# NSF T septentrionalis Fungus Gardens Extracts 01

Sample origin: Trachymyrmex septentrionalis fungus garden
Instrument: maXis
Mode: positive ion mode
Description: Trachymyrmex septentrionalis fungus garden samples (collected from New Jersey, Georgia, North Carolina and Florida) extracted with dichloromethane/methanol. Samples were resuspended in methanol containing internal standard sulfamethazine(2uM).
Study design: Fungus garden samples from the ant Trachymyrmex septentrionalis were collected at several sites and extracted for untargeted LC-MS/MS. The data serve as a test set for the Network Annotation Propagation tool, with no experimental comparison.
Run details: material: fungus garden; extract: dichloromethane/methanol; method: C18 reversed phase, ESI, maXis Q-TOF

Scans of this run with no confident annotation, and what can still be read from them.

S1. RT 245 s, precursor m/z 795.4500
Dominant, above 70% of base peak:
487.342 [C30H47O5+]	469.329 [C30H45O4+]
Major, 30-70%:
451.317
Minor, 10-30%:
650.395	649.401	631.380 [C36H55O9+]	488.348	485.327 [C30H45O5+]	471.345 [C30H47O4+]	470.332	454.338	453.340 [C23H49O8+]	452.323
Trace, below 10%:
615.387 [C36H55O8+]	489.353	433.309 [C30H41O2+]	421.313	203.144
Interpretation: Likely formula C42H66O14 ([M+H]+, ion C42H67O14+).
Ranked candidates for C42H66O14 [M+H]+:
- CC1OC(OC2CCC3(C)C(CCC4(C)C3C=CC3=C5CC(C)(C)CCC5(CO)C(=O)C(O)C34C)C2(C)CO)C(O)C(OC2OC(CO)C(O)C(O)C2O)C1O, p=18%
- something else, p=82%

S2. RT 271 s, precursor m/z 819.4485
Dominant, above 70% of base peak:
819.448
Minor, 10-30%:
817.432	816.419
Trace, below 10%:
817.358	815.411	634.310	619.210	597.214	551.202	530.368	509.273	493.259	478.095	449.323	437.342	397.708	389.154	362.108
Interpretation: Tentative composition C42H68NaO14+. A better scan would help confirm this.

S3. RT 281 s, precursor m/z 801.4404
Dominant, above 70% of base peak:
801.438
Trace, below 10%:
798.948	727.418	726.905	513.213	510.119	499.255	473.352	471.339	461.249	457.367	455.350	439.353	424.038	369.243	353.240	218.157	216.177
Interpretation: The ion is C42H66NaO13+. This ion alone may not settle the call.

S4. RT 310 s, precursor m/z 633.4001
Dominant, above 70% of base peak:
453.338 [C30H45O3+]	435.326 [C30H43O2+]
Minor, 10-30%:
454.334	436.330
Trace, below 10%:
536.188	472.350	471.349	469.334	455.346	418.318	417.324	370.713	369.208	325.211	245.133 [C19H17+]	201.160	191.150	187.154
Interpretation: Likely formula C36H56O9 ([M+H]+, ion C36H57O9+). A better scan would help confirm this.
Ranked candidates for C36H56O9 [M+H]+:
- CC1(C(=O)OC2OC(CO)C(O)C(O)C2O)CCC2(C)CCC3(C)C(=CC(=O)C4C5(C)CCC(O)C(C)(C)C5CCC43C)C2C1, p=15%
- something else, p=85%

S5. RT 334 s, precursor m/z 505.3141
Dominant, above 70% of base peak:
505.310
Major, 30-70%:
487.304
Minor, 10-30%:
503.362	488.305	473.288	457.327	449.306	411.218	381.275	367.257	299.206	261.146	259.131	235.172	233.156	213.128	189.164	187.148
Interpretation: Precursor loses H2O to 487.304, CH4O to 473.288.

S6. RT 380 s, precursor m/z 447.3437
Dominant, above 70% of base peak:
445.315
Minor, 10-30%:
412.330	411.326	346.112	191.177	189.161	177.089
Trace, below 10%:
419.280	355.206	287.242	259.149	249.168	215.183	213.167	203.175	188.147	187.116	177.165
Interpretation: Tentative composition C26H48NaO4+.

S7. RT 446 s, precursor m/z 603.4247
Dominant, above 70% of base peak:
423.361 [C30H47O+]
Major, 30-70%:
424.367
Minor, 10-30%:
441.372 [C30H49O2+]	327.264
Trace, below 10%:
535.972	468.775	442.372	425.366	405.354	342.285	308.037	297.252	287.237 [C20H31O+]	285.219	263.184 [C13H27O5+]	257.225 [C19H29+]	255.209	191.184
Interpretation: Likely formula C36H58O7 ([M+H]+, ion C36H59O7+).

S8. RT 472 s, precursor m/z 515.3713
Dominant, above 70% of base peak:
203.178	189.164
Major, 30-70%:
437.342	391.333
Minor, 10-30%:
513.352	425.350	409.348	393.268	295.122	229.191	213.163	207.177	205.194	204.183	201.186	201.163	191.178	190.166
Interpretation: Likely formula C32H50O5 ([M+H]+, ion C32H51O5+).

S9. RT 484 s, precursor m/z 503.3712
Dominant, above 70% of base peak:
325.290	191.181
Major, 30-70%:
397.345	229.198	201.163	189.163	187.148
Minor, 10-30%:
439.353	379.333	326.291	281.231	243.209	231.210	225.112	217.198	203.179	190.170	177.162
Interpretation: Tentative composition C31H51O5+.

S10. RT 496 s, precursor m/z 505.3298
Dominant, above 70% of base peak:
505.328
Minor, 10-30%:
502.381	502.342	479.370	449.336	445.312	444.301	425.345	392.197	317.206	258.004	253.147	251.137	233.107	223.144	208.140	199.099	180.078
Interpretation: Tentative composition C31H46NaO4+. This ion alone may not settle the call.

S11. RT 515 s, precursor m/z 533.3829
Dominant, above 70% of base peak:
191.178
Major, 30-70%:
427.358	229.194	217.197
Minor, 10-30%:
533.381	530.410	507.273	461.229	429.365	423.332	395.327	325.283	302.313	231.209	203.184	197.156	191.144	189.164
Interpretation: Tentative composition C32H53O6+.

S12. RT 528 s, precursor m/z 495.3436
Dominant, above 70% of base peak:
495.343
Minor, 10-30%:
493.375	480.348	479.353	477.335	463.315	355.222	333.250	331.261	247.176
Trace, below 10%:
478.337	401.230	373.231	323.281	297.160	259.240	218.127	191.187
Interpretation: Tentative composition C30H48NaO4+.

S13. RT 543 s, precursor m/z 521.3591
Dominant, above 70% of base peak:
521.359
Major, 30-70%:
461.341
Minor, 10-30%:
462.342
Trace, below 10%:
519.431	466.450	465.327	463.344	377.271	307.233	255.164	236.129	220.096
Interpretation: Tentative composition C32H50NaO4+.
Ranked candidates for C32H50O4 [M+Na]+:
- CC(=O)OC1CCC2(C)C(CCC3(C)C2CC=C2C4CC(C)(C)CCC4(C)CCC23C)C1(C)C(=O)O, p=23%
- something else, p=77%

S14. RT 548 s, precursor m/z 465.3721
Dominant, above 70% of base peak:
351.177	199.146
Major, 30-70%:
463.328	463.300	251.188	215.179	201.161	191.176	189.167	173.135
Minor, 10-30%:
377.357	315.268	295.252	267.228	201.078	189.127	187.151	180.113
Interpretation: Tentative composition C32H49O2+. Some main peaks are unassigned, so the spectrum may be mixed.

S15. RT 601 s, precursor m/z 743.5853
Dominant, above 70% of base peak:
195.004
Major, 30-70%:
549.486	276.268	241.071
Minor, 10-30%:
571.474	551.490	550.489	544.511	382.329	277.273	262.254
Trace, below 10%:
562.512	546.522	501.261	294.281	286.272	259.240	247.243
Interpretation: Tentative composition C42H80NO9+. The selected precursor is its M+1 isotope peak.
